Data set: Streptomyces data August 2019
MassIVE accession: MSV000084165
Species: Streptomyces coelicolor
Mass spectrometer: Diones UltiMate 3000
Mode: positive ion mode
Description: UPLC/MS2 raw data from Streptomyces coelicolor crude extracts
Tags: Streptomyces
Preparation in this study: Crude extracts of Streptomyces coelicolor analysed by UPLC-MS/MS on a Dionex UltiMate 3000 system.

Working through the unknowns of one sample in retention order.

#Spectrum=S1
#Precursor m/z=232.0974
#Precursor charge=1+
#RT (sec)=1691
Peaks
232.097; 999 "precursor"
186.091; 265 "C12H12NO+ loss of CH2O2"
214.086; 169 "C13H12NO2+ loss of H2O"
170.096; 68 "C12H12N+ loss of CH2O3"
188.106; 66
83.033; 40
Assignment: C13H14NO3+; most likely C13H13NO3 as [M+H]+. No structure assigned. (p = 0.90)

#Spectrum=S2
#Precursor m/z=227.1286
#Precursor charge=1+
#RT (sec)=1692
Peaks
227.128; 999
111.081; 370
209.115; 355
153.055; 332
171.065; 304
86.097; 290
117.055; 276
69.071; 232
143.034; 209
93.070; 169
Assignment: Mass differences fit C4H8 to 171.065. By mass alone: 171.065 C8H11O4+, 153.055 C8H9O3+, 143.034 C6H7O4+, 117.055 C5H9O3+, 111.081 C7H11O+, 93.070 C7H9+.

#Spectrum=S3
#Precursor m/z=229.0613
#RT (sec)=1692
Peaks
229.061; 999 "precursor"
201.066; 457 "C11H9N2O2+ loss of CO"
211.050; 181 "C12H7N2O2+ loss of H2O"
183.879; 44
183.055; 43 "C11H7N2O+ loss of CH2O2"
106.971; 37
116.928; 36
50.962; 33
Assignment: C12H9N2O3+; most likely C12H8N2O3 as [M+H]+. No structure assigned. (p = 0.89).
Possible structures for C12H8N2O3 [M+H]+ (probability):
1,8-Phenazinediol-10-oxide, O=c1ccc2nc3cccc(O)c3n(O)c-2c1: 0.08
6-Hydroxy-beta-carboline-1-carboxylic acid, O=C(O)c1nccc2c1[nH]c1ccc(O)cc12: 0.03
none of these: 0.89

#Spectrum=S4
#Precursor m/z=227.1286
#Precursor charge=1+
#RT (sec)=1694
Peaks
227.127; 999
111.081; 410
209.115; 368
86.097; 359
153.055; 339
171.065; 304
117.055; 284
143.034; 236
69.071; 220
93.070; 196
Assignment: Mass differences fit C4H8 to 171.065. By mass alone: 153.055 C8H9O3+, 143.034 C6H7O4+, 117.055 C5H9O3+, 111.081 C7H11O+, 93.070 C7H9+.

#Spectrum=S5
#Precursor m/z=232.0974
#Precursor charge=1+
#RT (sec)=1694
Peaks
232.096; 999 "precursor"
186.091; 211 "C12H12NO+ loss of CH2O2"
214.086; 201 "C13H12NO2+ loss of H2O"
96.082; 55
74.032; 42
52.053; 38
60.965; 38
Assignment: C13H14NO3+; most likely C13H13NO3 as [M+H]+. No structure assigned. (p = 0.87).
Possible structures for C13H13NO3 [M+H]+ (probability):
2-(2,5-dimethylpyrrol-1-yl)-5-hydroxybenzoic acid, Cc1ccc(C)n1-c1ccc(O)cc1C(=O)O: 0.29
none of these: 0.71

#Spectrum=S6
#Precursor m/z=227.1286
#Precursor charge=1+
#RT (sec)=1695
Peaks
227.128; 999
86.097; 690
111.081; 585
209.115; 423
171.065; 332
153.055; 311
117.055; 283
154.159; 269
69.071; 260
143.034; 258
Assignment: Mass differences fit C4H8 to 171.065. By mass alone: 153.055 C8H9O3+, 143.034 C6H7O4+, 117.055 C5H9O3+, 111.081 C7H11O+.

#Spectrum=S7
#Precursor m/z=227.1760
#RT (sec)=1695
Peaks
86.097; 999 "C5H12N+"
111.081; 886 "C7H11O+"
227.175; 628 "precursor"
209.115; 624
153.055; 566
117.055; 536
171.065; 494
143.034; 467
199.181; 416 "C11H23N2O+ loss of CO"
69.071; 390 "C5H9+"
Assignment: C12H23N2O2+; most likely C12H22N2O2 as [M+H]+. No structure assigned. Class: Carboxylic acids and derivatives. This scan alone may not settle the call. (p = 0.78)

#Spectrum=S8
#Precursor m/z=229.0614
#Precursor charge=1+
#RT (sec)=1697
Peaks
229.061; 999 "precursor"
201.066; 434 "C11H9N2O2+ loss of CO"
211.049; 156 "C12H7N2O2+ loss of H2O"
87.995; 38
151.021; 34
139.101; 32
142.155; 31
108.909; 31
74.104; 29
Assignment: C12H9N2O3+; most likely C12H8N2O3 as [M+H]+. No structure assigned. (p = 0.88).
Possible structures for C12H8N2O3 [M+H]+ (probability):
1,8-Phenazinediol-10-oxide, O=c1ccc2nc3cccc(O)c3n(O)c-2c1: 0.14
none of these: 0.86

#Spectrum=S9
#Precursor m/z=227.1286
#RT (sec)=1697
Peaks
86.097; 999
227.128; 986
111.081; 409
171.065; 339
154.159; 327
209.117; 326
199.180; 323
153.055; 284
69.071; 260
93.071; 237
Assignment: Mass differences fit H2O to 209.117, C4H8 to 171.065. By mass alone: 153.055 C8H9O3+, 111.081 C7H11O+.

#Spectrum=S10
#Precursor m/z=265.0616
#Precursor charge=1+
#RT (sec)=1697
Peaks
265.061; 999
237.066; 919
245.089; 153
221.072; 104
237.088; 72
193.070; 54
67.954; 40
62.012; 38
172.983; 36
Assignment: Ranked ion formulas (unconfirmed): C15H9N2O3+ (score 0.75, explains 47%). If right, neutral C15H8N2O3, [M+H]+. Assuming C15H9N2O3+: fragment formulas: 237.066 C14H9N2O2+, 221.072 C14H9N2O+. Mass differences fit CO to 237.066, CO2 to 221.072.

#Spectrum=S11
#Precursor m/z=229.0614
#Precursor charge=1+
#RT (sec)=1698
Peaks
229.060; 999 "precursor"
201.066; 463 "C11H9N2O2+ loss of CO"
211.050; 178 "C12H7N2O2+ loss of H2O"
128.143; 60
Assignment: C12H9N2O3+; most likely C12H8N2O3 as [M+H]+. No structure assigned. (p = 0.82).
Possible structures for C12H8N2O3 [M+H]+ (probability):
1-hydroxy-9H-pyrido[3,4-b]indole-3-carboxylic acid, O=C(O)c1cc2c([nH]c3ccccc32)c(O)n1: 0.19
phenazine-1,2,6-triol, Oc1ccc2nc3c(O)cccc3nc2c1O: 0.13
4-oxo-1,5-dihydropyrido[3,2-b]indole-2-carboxylic acid, O=C(O)c1cc(=O)c2[nH]c3ccccc3c2[nH]1: 0.05
6-hydroxy-9H-pyrido[3,4-b]indole-3-carboxylic acid, O=C(O)c1cc2c(cn1)[nH]c1ccc(O)cc12: 0.04
none of these: 0.59

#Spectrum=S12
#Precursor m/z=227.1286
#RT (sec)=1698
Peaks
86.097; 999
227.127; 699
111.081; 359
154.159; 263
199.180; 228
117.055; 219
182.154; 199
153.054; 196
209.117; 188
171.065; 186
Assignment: Mass differences fit H2O to 209.117, C4H8 to 171.065. By mass alone: 171.065 C8H11O4+, 153.054 C8H9O3+, 117.055 C5H9O3+, 111.081 C7H11O+.

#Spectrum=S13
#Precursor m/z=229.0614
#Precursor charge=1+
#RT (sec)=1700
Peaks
229.061; 999 "precursor"
201.066; 354 "C11H9N2O2+ loss of CO"
211.050; 171 "C12H7N2O2+ loss of H2O"
128.143; 110
163.940; 77
Assignment: C12H9N2O3+; most likely C12H8N2O3 as [M+H]+. No structure assigned. (p = 0.82).
Possible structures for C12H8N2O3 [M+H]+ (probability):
1-hydroxy-9H-pyrido[3,4-b]indole-3-carboxylic acid, O=C(O)c1cc2c([nH]c3ccccc32)c(O)n1: 0.19
phenazine-1,2,6-triol, Oc1ccc2nc3c(O)cccc3nc2c1O: 0.13
4-oxo-1,5-dihydropyrido[3,2-b]indole-2-carboxylic acid, O=C(O)c1cc(=O)c2[nH]c3ccccc3c2[nH]1: 0.05
6-hydroxy-9H-pyrido[3,4-b]indole-3-carboxylic acid, O=C(O)c1cc2c(cn1)[nH]c1ccc(O)cc12: 0.04
none of these: 0.59

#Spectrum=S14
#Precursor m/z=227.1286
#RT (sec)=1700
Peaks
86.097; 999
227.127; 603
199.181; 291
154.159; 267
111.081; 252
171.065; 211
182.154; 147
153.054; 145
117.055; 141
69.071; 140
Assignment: Mass differences fit C4H8 to 171.065. By mass alone: 153.054 C8H9O3+, 117.055 C5H9O3+, 111.081 C7H11O+.

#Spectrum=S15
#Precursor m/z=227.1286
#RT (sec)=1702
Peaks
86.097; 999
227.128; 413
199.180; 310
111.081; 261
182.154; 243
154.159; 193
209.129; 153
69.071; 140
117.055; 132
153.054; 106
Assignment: By mass alone: 153.054 C8H9O3+, 117.055 C5H9O3+, 111.081 C7H11O+.

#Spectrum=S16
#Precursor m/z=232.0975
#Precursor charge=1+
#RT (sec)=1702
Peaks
232.097; 999 "precursor"
186.091; 245 "C12H12NO+ loss of CH2O2"
214.086; 182 "C13H12NO2+ loss of H2O"
91.883; 77
89.898; 48
Assignment: C13H14NO3+; most likely C13H13NO3 as [M+H]+. No structure assigned. (p = 0.89).
Possible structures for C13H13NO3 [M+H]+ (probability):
2-(2,5-dimethylpyrrol-1-yl)-5-hydroxybenzoic acid, Cc1ccc(C)n1-c1ccc(O)cc1C(=O)O: 0.37
none of these: 0.63

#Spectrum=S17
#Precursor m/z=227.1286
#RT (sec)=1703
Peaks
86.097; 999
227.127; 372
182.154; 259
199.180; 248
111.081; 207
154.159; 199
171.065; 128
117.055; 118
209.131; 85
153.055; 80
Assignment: Mass differences fit C4H8 to 171.065. By mass alone: 153.055 C8H9O3+, 117.055 C5H9O3+, 111.081 C7H11O+.

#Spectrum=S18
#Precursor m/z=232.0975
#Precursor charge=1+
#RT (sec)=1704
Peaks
232.097; 999 "precursor"
214.086; 211 "C13H12NO2+ loss of H2O"
186.091; 207 "C12H12NO+ loss of CH2O2"
225.863; 57
65.991; 50
63.055; 42
Assignment: C13H14NO3+; most likely C13H13NO3 as [M+H]+. No structure assigned. (p = 0.88).
Possible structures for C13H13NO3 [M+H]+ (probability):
2-(2,5-dimethylpyrrol-1-yl)-5-hydroxybenzoic acid, Cc1ccc(C)n1-c1ccc(O)cc1C(=O)O: 0.16
5-(2,5-dimethylpyrrol-1-yl)-2-hydroxybenzoic acid, Cc1ccc(C)n1-c1ccc(O)c(C(=O)O)c1: 0.04
none of these: 0.80

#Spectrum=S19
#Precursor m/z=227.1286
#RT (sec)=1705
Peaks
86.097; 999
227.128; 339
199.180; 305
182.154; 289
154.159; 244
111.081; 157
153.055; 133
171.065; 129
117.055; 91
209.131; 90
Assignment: Mass differences fit C4H8 to 171.065. By mass alone: 171.065 C8H11O4+, 153.055 C8H9O3+, 117.055 C5H9O3+, 111.081 C7H11O+.

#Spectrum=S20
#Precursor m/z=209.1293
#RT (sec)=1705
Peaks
209.129; 999 "precursor"
125.071; 712 "C6H9N2O+ loss of C5H8O"
153.066; 182 "C7H9N2O2+ loss of C4H8"
91.883; 87
84.960; 86
181.133; 71
85.877; 47
58.980; 42
56.043; 37
54.068; 32
Assignment: The ion is C11H17N2O2+. This scan alone may not settle the call. (p = 0.97)

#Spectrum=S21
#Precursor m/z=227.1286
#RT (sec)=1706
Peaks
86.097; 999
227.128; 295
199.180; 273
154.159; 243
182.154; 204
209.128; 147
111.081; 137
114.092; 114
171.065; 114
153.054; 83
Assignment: Mass differences fit C4H8 to 171.065. By mass alone: 171.065 C8H11O4+, 153.054 C8H9O3+, 111.081 C7H11O+.

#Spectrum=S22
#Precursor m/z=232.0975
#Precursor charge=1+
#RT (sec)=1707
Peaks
232.097; 999 "precursor"
186.092; 187 "C12H12NO+ loss of CH2O2"
214.086; 157 "C13H12NO2+ loss of H2O"
226.223; 79
75.034; 69
121.004; 67
Assignment: C13H14NO3+; most likely C13H13NO3 as [M+H]+. No structure assigned. (p = 0.88).
Possible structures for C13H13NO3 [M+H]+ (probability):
2-(2,5-dimethylpyrrol-1-yl)-5-hydroxybenzoic acid, Cc1ccc(C)n1-c1ccc(O)cc1C(=O)O: 0.40
(4,6-Dimethyl-2-oxo-2H-quinolin-1-yl)-acetic acid, Cc1ccc2c(c1)c(C)cc(=O)n2CC(=O)O: 0.04
CC(=Nc1ccccc1O)C1=C(O)CCC1=O: 0.03
none of these: 0.53

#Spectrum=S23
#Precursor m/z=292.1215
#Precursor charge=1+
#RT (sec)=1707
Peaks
111.081; 999 "C7H11O+"
118.032; 843 "C4H8NOS+"
146.027; 606 "C5H8NO2S+"
186.095; 417 "C9H16NOS+"
76.023; 301 "C2H6NS+"
204.106; 138 "C9H18NO2S+ loss of C3H4O3"
83.086; 136 "C6H11+"
55.019; 134 "C3H3O+"
210.094; 132 "C11H16NOS+ loss of CH6O4"
129.091; 128 "C7H13O2+"
Assignment: C12H22NO5S+; most likely C12H21NO5S as [M+H]+. No structure assigned. Class: Carboxylic acids and derivatives. (p = 0.83)

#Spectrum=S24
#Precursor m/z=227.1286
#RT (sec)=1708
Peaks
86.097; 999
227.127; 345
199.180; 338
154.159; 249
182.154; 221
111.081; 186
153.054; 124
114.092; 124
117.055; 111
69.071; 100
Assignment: By mass alone: 153.054 C8H9O3+, 117.055 C5H9O3+, 111.081 C7H11O+.

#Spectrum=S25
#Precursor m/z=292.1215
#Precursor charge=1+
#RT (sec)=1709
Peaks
111.081; 999 "C7H11O+"
118.032; 815 "C4H8NOS+"
146.027; 532 "C5H8NO2S+"
186.095; 329 "C9H16NOS+"
76.022; 317 "C2H6NS+"
55.019; 150 "C3H3O+"
83.086; 144 "C6H11+"
130.050; 139 "C5H8NO3+"
210.094; 132 "C11H16NOS+ loss of CH6O4"
246.115; 91 "C11H20NO3S+ loss of CH2O2"
Assignment: C12H22NO5S+; most likely C12H21NO5S as [M+H]+. No structure assigned. Class: Carboxylic acids and derivatives. (p = 0.83)

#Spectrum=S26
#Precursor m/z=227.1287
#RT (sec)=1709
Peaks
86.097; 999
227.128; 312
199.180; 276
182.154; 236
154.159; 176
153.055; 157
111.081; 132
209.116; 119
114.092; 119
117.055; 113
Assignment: By mass alone: 153.055 C8H9O3+, 117.055 C5H9O3+, 111.081 C7H11O+.

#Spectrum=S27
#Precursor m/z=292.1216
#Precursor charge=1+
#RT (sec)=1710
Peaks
111.081; 999 "C7H11O+"
118.032; 854 "C4H8NOS+"
146.027; 605 "C5H8NO2S+"
76.022; 431 "C2H6NS+"
186.095; 368 "C9H16NOS+"
55.019; 183
130.051; 179 "C5H8NO3+"
228.106; 157 "C11H18NO2S+ loss of CH2O2 + H2O"
204.105; 139 "C9H18NO2S+ loss of C3H4O3"
210.095; 139 "C11H16NOS+ loss of CH6O4"
Assignment: C12H22NO5S+; most likely C12H21NO5S as [M+H]+. No structure assigned. Class: Carboxylic acids and derivatives. (p = 0.83)

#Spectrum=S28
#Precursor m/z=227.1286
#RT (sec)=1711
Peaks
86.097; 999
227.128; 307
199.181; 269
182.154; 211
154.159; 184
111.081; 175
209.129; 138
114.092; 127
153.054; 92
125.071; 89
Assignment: By mass alone: 111.081 C7H11O+.

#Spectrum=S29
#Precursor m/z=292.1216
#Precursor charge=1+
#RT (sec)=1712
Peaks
111.081; 999 "C7H11O+"
118.032; 871 "C4H8NOS+"
146.027; 558 "C5H8NO2S+"
186.095; 474 "C9H16NOS+"
76.022; 358 "C2H6NS+"
130.050; 234 "C5H8NO3+"
55.019; 169 "C3H3O+"
83.086; 160 "C6H11+"
210.095; 140 "C11H16NOS+ loss of CH6O4"
129.091; 117 "C7H13O2+"
Assignment: C12H22NO5S+; most likely C12H21NO5S as [M+H]+. No structure assigned. Class: Carboxylic acids and derivatives. (p = 0.83)

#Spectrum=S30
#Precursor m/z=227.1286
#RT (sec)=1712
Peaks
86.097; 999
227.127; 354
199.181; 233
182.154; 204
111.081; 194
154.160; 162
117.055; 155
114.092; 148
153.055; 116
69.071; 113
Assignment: By mass alone: 153.055 C8H9O3+, 117.055 C5H9O3+, 111.081 C7H11O+.

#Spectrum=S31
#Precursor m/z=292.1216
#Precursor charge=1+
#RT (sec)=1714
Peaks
111.081; 999 "C7H11O+"
118.032; 730 "C4H8NOS+"
146.027; 544 "C5H8NO2S+"
186.095; 383 "C9H16NOS+"
76.022; 369 "C2H6NS+"
129.091; 192 "C7H13O2+"
55.019; 183 "C3H3O+"
130.050; 154 "C5H8NO3+"
83.086; 147 "C6H11+"
210.095; 134 "C11H16NOS+ loss of CH6O4"
Assignment: C12H22NO5S+; most likely C12H21NO5S as [M+H]+. No structure assigned. Class: Carboxylic acids and derivatives. (p = 0.83)

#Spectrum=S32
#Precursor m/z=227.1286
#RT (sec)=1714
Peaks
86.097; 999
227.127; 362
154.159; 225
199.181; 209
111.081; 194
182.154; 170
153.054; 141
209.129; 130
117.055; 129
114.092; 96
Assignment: By mass alone: 153.054 C8H9O3+, 117.055 C5H9O3+, 111.081 C7H11O+.

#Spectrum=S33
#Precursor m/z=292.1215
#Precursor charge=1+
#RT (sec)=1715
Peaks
111.081; 999 "C7H11O+"
118.032; 764 "C4H8NOS+"
146.027; 514 "C5H8NO2S+"
186.095; 425 "C9H16NOS+"
76.022; 378 "C2H6NS+"
83.086; 184 "C6H11+"
129.091; 176 "C7H13O2+"
130.050; 171 "C5H8NO3+"
55.019; 170 "C3H3O+"
210.095; 111 "C11H16NOS+ loss of CH6O4"
Assignment: C12H22NO5S+; most likely C12H21NO5S as [M+H]+. No structure assigned. Class: Carboxylic acids and derivatives. (p = 0.83)

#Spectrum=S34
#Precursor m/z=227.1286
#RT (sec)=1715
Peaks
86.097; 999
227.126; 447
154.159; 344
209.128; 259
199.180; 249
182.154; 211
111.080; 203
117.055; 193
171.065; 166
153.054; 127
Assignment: Mass differences fit C4H8 to 171.065. By mass alone: 117.055 C5H9O3+, 111.080 C7H11O+.
